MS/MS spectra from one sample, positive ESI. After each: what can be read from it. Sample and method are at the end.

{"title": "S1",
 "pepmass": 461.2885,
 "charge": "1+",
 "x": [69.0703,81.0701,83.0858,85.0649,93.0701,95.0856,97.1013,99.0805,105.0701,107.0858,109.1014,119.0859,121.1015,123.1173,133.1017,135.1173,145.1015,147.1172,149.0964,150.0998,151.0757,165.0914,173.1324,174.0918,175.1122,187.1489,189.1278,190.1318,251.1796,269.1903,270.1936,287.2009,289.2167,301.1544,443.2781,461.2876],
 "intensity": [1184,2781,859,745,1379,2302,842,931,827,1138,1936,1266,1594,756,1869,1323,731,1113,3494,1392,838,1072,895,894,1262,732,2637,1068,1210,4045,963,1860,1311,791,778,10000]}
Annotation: C25H42NaO6+; most likely C25H42O6 as [M+Na]+. No structure assigned. Confidence 0.85. Eluted at 263 s.
Fragment ions: 461.2876: precursor | 443.2781: C25H40NaO5+ loss of H2O | 289.2167: C19H29O2+ | 287.2009: C19H27O2+ | 251.1796: C19H23+ | 189.1278: C13H17O+ | 187.1489: C14H19+ | 175.1122: C12H15O+ | 173.1324: C13H17+ | 165.0914: C10H13O2+ | 151.0757: C9H11O2+ | 149.0964: C10H13O+ | 147.1172: C11H15+ | 145.1015: C11H13+ | 135.1173: C10H15+ | 133.1017: C10H13+ | 123.1173: C9H15+ | 121.1015: C9H13+ | 119.0859: C9H11+ | 109.1014: C8H13+ | 107.0858: C8H11+ | 105.0701: C8H9+ | 99.0805: C6H11O+ | 97.1013: C7H13+ | 95.0856: C7H11+ | 93.0701: C7H9+ | 85.0649: C5H9O+ | 83.0858: C6H11+ | 81.0701: C6H9+ | 69.0703: C5H9+

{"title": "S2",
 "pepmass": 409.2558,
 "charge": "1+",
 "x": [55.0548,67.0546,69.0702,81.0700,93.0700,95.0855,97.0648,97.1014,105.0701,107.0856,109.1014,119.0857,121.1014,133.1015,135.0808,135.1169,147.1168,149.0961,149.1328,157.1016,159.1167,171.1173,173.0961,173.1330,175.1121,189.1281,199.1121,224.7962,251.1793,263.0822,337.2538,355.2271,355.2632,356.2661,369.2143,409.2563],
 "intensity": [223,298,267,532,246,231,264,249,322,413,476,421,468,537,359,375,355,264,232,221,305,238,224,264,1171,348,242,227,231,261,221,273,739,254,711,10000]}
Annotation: Small ions: 173.1330 C13H17+, 171.1173 C13H15+, 159.1167 C12H15+, 157.1016 C12H13+, 149.1328 C11H17+, 149.0961 C10H13O+, 147.1168 C11H15+, 135.1169 C10H15+, 135.0808 C9H11O+, 133.1015 C10H13+, 121.1014 C9H13+, 119.0857 C9H11+, 109.1014 C8H13+, 107.0856 C8H11+, 105.0701 C8H9+, 97.1014 C7H13+, 97.0648 C6H9O+, 95.0855 C7H11+, 93.0700 C7H9+, 81.0700 C6H9+, 69.0702 C5H9+, 67.0546 C5H7+, 55.0548 C4H7+. No confident formula. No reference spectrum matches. Eluted at 259 s.

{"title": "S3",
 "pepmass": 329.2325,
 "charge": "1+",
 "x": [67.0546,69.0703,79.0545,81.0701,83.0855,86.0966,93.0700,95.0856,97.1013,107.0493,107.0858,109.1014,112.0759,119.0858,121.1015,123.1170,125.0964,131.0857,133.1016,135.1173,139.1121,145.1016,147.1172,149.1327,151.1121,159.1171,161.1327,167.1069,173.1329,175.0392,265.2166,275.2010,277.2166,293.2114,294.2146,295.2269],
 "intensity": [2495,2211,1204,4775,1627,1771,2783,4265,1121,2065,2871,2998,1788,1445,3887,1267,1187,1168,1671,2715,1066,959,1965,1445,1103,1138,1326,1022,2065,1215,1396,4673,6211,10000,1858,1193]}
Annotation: Mass differences fit 2 H2O to 293.2114, 3 H2O to 275.2010, CH2O2 + H2O to 265.2166. Small ions: 151.1121 C10H15O+, 149.1327 C11H17+, 139.1121 C9H15O+, 135.1173 C10H15+, 125.0964 C8H13O+, 123.1170 C9H15+, 121.1015 C9H13+, 119.0858 C9H11+, 112.0759 C6H10NO+, 109.1014 C8H13+, 107.0858 C8H11+, 107.0493 C7H7O+, 97.1013 C7H13+, 95.0856 C7H11+, 93.0700 C7H9+, 86.0966 C5H12N+, 83.0855 C6H11+, 81.0701 C6H9+, 79.0545 C6H7+, 69.0703 C5H9+, 67.0546 C5H7+. Often a marker: 86.0966 (leucine or isoleucine immonium); isomers are possible. No confident formula. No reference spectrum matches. Eluted at 272 s.

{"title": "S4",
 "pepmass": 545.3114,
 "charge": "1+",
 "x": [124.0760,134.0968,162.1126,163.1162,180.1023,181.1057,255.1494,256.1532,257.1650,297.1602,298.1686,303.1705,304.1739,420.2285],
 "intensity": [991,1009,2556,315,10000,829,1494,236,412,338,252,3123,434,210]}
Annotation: C32H41N4O4+; most likely C32H40N4O4 as [M+H]+. No structure assigned. Confidence 0.70. Eluted at 260 s.
Fragment ions: 303.1705: C17H23N2O3+ | 257.1650: C16H21N2O+ | 255.1494: C16H19N2O+ | 180.1023: C10H14NO2+ | 162.1126: C7H16NO3+ | 134.0968: C9H12N+ | 124.0760: C7H10NO+

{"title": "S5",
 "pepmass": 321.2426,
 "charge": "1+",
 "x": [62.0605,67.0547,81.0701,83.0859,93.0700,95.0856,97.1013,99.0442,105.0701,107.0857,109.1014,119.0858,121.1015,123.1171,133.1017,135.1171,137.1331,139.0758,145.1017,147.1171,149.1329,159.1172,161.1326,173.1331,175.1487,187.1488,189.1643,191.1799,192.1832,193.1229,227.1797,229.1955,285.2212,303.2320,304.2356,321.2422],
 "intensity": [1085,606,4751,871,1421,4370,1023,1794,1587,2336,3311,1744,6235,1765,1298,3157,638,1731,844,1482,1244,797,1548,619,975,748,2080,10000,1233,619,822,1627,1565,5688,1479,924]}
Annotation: C20H33O3+; most likely C20H32O3 as [M+H]+. No structure assigned. Confidence 0.84. Eluted at 272 s.
Fragment ions: 321.2422: precursor | 303.2320: C20H31O2+ loss of H2O | 285.2212: C20H29O+ loss of 2 H2O | 229.1955: C17H25+ loss of C3H8O3 | 227.1797: C17H23+ loss of C3H10O3 | 193.1229: C12H17O2+ | 191.1799: C14H23+ | 189.1643: C14H21+ | 187.1488: C14H19+ | 175.1487: C13H19+ | 173.1331: C13H17+ | 161.1326: C12H17+ | 159.1172: C12H15+ | 149.1329: C11H17+ | 147.1171: C11H15+ | 145.1017: C11H13+ | 139.0758: C8H11O2+ | 137.1331: C10H17+ | 135.1171: C10H15+ | 133.1017: C10H13+ | 123.1171: C9H15+ | 121.1015: C9H13+ | 119.0858: C9H11+ | 109.1014: C8H13+ | 107.0857: C8H11+ | 105.0701: C8H9+ | 99.0442: C5H7O2+ | 97.1013: C7H13+ | 95.0856: C7H11+ | 93.0700: C7H9+ | 83.0859: C6H11+ | 81.0701: C6H9+ | 67.0547: C5H7+

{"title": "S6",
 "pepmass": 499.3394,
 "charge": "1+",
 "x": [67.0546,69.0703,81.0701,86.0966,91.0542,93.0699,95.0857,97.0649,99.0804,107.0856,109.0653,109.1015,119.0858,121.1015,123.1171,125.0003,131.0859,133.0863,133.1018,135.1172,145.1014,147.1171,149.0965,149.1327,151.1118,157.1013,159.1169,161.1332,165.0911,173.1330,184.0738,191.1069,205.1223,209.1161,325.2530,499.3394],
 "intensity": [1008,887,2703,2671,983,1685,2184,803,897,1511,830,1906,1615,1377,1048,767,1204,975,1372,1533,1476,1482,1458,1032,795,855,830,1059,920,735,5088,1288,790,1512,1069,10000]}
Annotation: Small ions: 173.1330 C13H17+, 161.1332 C12H17+, 159.1169 C12H15+, 157.1013 C12H13+, 151.1118 C10H15O+, 149.1327 C11H17+, 149.0965 C10H13O+, 147.1171 C11H15+, 145.1014 C11H13+, 135.1172 C10H15+, 133.1018 C10H13+, 133.0863 C6H13O3+, 131.0859 C10H11+, 123.1171 C9H15+, 121.1015 C9H13+, 119.0858 C9H11+, 109.1015 C8H13+, 109.0653 C7H9O+, 107.0856 C8H11+, 99.0804 C6H11O+, 97.0649 C6H9O+, 95.0857 C7H11+, 93.0699 C7H9+, 91.0542 C7H7+, 86.0966 C5H12N+, 81.0701 C6H9+, 69.0703 C5H9+, 67.0546 C5H7+. Often a marker: 133.0863 (polyethylene glycol unit), 91.0542 (benzyl or tropylium); isomers are possible. No confident formula. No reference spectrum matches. Eluted at 263 s.

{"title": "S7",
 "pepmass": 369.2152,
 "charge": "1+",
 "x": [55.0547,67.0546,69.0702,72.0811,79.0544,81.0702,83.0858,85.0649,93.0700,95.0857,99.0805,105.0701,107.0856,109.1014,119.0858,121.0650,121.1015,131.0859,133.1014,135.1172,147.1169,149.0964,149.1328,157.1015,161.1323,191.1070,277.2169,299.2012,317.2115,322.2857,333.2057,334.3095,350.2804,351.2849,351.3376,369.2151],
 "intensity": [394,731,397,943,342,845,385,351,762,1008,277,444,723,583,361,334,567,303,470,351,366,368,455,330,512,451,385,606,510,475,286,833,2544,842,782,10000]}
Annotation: C20H30N2NaO3+; most likely C20H30N2O3 as [M+Na]+. No structure assigned. This ion alone may not settle the call. Confidence 0.84. Eluted at 257 s.
Fragment ions: 369.2151: precursor | 317.2115: C20H29O3+ loss of HN2Na | 299.2012: C20H27O2+ loss of H3N2NaO | 277.2169: C18H29O2+ loss of C2HN2NaO | 191.1070: C12H15O2+ | 161.1323: C12H17+ | 157.1015: C12H13+ | 149.1328: C11H17+ | 149.0964: C10H13O+ | 147.1169: C11H15+ | 135.1172: C10H15+ | 133.1014: C10H13+ | 131.0859: C10H11+ | 121.1015: C9H13+ | 121.0650: C8H9O+ | 119.0858: C9H11+ | 109.1014: C8H13+ | 107.0856: C8H11+ | 105.0701: C8H9+ | 99.0805: C6H11O+ | 95.0857: C7H11+ | 93.0700: C7H9+ | 85.0649: C5H9O+ | 83.0858: C6H11+ | 81.0702: C6H9+ | 79.0544: C6H7+ | 72.0811: C4H10N+ | 69.0702: C5H9+ | 67.0546: C5H7+ | 55.0547: C4H7+

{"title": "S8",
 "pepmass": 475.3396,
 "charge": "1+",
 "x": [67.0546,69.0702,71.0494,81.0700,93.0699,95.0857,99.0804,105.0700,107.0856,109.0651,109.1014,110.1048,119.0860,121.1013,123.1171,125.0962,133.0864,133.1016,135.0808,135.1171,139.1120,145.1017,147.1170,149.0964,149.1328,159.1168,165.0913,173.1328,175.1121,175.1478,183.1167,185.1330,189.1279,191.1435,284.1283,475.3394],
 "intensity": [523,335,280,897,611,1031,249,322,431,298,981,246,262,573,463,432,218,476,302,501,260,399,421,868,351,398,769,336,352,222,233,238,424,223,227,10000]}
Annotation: C27H48NaO5+; most likely C27H48O5 as [M+Na]+. No structure assigned. Confidence 0.74. Eluted at 259 s.
Fragment ions: 475.3394: precursor | 191.1435: C13H19O+ | 189.1279: C13H17O+ | 185.1330: C14H17+ | 183.1167: C14H15+ | 175.1478: C13H19+ | 175.1121: C12H15O+ | 173.1328: C13H17+ | 165.0913: C10H13O2+ | 159.1168: C12H15+ | 149.1328: C11H17+ | 149.0964: C10H13O+ | 147.1170: C11H15+ | 145.1017: C11H13+ | 139.1120: C9H15O+ | 135.1171: C10H15+ | 135.0808: C9H11O+ | 133.1016: C10H13+ | 125.0962: C8H13O+ | 123.1171: C9H15+ | 121.1013: C9H13+ | 119.0860: C9H11+ | 109.1014: C8H13+ | 109.0651: C7H9O+ | 107.0856: C8H11+ | 105.0700: C8H9+ | 99.0804: C6H11O+ | 95.0857: C7H11+ | 93.0699: C7H9+ | 81.0700: C6H9+ | 71.0494: C4H7O+ | 69.0702: C5H9+ | 67.0546: C5H7+

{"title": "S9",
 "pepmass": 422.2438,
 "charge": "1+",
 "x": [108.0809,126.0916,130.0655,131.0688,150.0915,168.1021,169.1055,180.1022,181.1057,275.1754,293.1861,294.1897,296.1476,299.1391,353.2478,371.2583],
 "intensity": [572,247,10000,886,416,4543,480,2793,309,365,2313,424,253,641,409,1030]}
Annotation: C25H32N3O3+; most likely C25H31N3O3 as [M+H]+. No structure assigned. Confidence 0.90. Eluted at 255 s.
Fragment ions: 299.1391: C17H19N2O3+ | 293.1861: C16H25N2O3+ | 180.1022: C10H14NO2+ | 168.1021: C9H14NO2+ | 150.0915: C9H12NO+ | 130.0655: C9H8N+ | 108.0809: C7H10N+

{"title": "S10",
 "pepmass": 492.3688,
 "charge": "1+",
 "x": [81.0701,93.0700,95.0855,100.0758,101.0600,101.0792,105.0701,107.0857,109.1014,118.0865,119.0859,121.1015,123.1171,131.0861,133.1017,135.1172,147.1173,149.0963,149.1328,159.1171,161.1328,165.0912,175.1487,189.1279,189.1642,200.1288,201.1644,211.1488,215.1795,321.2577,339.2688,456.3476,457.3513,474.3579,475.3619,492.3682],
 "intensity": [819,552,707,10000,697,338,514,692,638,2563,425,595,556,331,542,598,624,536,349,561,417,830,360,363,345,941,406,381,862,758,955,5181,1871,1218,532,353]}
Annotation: Likely Val-DCA, CC(C)C(NC(=O)CCC(C)C1CCC2C3CCC4CC(O)CCC4(C)C3CC(O)C12C)C(=O)O or a close isomer (C29H49NO5, [M+H]+). Confidence 0.71. Eluted at 274 s.
Fragment ions: 492.3682: precursor | 474.3579: C29H48NO4+ loss of H2O | 456.3476: C29H46NO3+ loss of 2 H2O | 215.1795: C16H23+ | 201.1644: C15H21+ | 200.1288: C10H18NO3+ | 165.0912: C10H13O2+ | 161.1328: C12H17+ | 159.1171: C12H15+ | 149.0963: C10H13O+ | 147.1173: C11H15+ | 135.1172: C10H15+ | 133.1017: C10H13+ | 123.1171: C9H15+ | 121.1015: C9H13+ | 119.0859: C9H11+ | 118.0865: C5H12NO2+ | 109.1014: C8H13+ | 107.0857: C8H11+ | 105.0701: C8H9+ | 101.0600: C5H9O2+ | 100.0758: C5H10NO+ | 95.0855: C7H11+ | 93.0700: C7H9+ | 81.0701: C6H9+

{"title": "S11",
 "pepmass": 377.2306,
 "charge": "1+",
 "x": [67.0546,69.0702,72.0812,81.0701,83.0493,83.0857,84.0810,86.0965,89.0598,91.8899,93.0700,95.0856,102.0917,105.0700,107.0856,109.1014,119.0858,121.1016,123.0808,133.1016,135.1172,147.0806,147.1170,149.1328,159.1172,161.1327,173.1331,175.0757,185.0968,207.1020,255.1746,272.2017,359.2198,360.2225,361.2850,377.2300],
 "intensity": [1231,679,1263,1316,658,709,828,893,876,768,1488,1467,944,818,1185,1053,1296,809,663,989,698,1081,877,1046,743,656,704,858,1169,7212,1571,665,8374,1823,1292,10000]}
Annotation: Mass differences fit H2O to 359.2198. Small ions: 173.1331 C13H17+, 161.1327 C12H17+, 159.1172 C12H15+, 149.1328 C11H17+, 147.1170 C11H15+, 135.1172 C10H15+, 133.1016 C10H13+, 123.0808 C8H11O+, 121.1016 C9H13+, 119.0858 C9H11+, 109.1014 C8H13+, 107.0856 C8H11+, 105.0700 C8H9+, 102.0917 C5H12NO+, 95.0856 C7H11+, 93.0700 C7H9+, 89.0598 C4H9O2+, 86.0965 C5H12N+, 84.0810 C5H10N+, 83.0857 C6H11+, 83.0493 C5H7O+, 81.0701 C6H9+, 72.0812 C4H10N+, 69.0702 C5H9+, 67.0546 C5H7+. No confident formula. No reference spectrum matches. Eluted at 259 s.

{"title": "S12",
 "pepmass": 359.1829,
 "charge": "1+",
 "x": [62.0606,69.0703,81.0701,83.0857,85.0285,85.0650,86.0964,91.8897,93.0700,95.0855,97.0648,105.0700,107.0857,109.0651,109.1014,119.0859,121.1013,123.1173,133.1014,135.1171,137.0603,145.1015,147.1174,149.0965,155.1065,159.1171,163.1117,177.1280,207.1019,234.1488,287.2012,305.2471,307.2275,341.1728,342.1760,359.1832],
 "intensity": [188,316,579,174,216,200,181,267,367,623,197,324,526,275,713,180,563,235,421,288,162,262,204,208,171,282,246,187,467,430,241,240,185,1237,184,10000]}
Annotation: Mass differences fit H2O to 341.1728. Small ions: 163.1117 C11H15O+, 159.1171 C12H15+, 155.1065 C9H15O2+, 149.0965 C10H13O+, 147.1174 C11H15+, 145.1015 C11H13+, 137.0603 C8H9O2+, 135.1171 C10H15+, 133.1014 C10H13+, 123.1173 C9H15+, 121.1013 C9H13+, 119.0859 C9H11+, 109.1014 C8H13+, 109.0651 C7H9O+, 107.0857 C8H11+, 105.0700 C8H9+, 97.0648 C6H9O+, 95.0855 C7H11+, 93.0700 C7H9+, 86.0964 C5H12N+, 85.0650 C5H9O+, 85.0285 C4H5O2+, 83.0857 C6H11+, 81.0701 C6H9+, 69.0703 C5H9+, 62.0606 C2H8NO+. No confident formula. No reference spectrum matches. Eluted at 258 s.

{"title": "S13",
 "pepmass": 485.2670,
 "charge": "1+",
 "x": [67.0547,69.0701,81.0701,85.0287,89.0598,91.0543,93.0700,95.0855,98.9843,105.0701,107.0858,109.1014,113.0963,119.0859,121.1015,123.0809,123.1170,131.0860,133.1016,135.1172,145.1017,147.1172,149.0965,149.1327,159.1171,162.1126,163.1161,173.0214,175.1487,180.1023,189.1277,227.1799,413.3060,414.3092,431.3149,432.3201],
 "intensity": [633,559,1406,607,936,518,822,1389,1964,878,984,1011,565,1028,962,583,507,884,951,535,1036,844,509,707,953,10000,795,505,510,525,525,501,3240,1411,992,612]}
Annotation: Small ions: 162.1126 C7H16NO3+, 159.1171 C12H15+, 149.1327 C11H17+, 149.0965 C10H13O+, 147.1172 C11H15+, 145.1017 C11H13+, 135.1172 C10H15+, 133.1016 C10H13+, 131.0860 C10H11+, 123.1170 C9H15+, 123.0809 C8H11O+, 121.1015 C9H13+, 119.0859 C9H11+, 113.0963 C7H13O+, 109.1014 C8H13+, 107.0858 C8H11+, 105.0701 C8H9+, 95.0855 C7H11+, 93.0700 C7H9+, 91.0543 C7H7+, 89.0598 C4H9O2+, 85.0287 C4H5O2+, 81.0701 C6H9+, 69.0701 C5H9+, 67.0547 C5H7+. No confident formula. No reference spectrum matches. Eluted at 264 s.

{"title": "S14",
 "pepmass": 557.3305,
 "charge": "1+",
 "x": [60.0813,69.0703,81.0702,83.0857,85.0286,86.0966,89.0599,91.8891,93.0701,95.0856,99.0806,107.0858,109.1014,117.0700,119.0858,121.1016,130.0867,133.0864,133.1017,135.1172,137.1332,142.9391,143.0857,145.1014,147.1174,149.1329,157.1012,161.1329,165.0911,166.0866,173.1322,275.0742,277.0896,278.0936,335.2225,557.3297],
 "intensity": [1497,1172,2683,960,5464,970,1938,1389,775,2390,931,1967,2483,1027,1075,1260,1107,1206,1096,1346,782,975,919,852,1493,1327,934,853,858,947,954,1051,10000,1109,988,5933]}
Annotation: Small ions: 161.1329 C12H17+, 157.1012 C12H13+, 149.1329 C11H17+, 147.1174 C11H15+, 145.1014 C11H13+, 143.0857 C11H11+, 137.1332 C10H17+, 135.1172 C10H15+, 133.1017 C10H13+, 133.0864 C6H13O3+, 130.0867 C6H12NO2+, 121.1016 C9H13+, 119.0858 C9H11+, 117.0700 C9H9+, 109.1014 C8H13+, 107.0858 C8H11+, 99.0806 C6H11O+, 95.0856 C7H11+, 93.0701 C7H9+, 89.0599 C4H9O2+, 86.0966 C5H12N+, 85.0286 C4H5O2+, 83.0857 C6H11+, 81.0702 C6H9+, 69.0703 C5H9+, 60.0813 C3H10N+. Often a marker: 89.0599 (polyethylene glycol unit), 85.0286 (the acylcarnitine marker); isomers are possible. No confident formula. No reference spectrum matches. Eluted at 263 s.

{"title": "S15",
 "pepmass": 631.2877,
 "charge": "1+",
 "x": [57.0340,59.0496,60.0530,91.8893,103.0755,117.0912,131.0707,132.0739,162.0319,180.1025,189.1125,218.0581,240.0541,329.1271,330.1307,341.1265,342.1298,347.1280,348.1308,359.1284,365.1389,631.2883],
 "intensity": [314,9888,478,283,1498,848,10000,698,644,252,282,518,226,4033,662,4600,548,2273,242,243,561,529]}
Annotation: Small ions: 131.0707 C6H11O3+, 117.0912 C6H13O2+, 103.0755 C5H11O2+, 59.0496 C3H7O+. No confident formula. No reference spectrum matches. Eluted at 267 s.

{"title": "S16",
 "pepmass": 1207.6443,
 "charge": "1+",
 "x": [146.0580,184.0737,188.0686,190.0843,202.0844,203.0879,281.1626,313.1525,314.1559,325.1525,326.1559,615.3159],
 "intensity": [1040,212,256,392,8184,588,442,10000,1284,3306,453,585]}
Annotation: Best ion formula, uncertain: C66H88N8NaO12+. Confidence 0.58. Eluted at 269 s.
Structure candidates for C33H44N4O6 [2M+Na]+, most likely first: Urobilinogen, CCC1=C(C)C(Cc2[nH]c(Cc3[nH]c(CC4NC(=O)C(C)=C4CC)c(C)c3CCC(=O)O)c(CCC(=O)O)c2C)NC1=O, p=30% | other, p=70%
Fragment ions: 281.1626: C16H22N2NaO+ | 146.0580: C7H9NNaO+

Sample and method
Organism or sample type: Homo sapiens
Mass spectrometer: Q Exactive
Preparation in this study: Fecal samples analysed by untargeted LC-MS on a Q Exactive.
Clinical group: inflammatory bowel disease
Material: feces
Title: IBD Stool Samples Metabolomics
Repository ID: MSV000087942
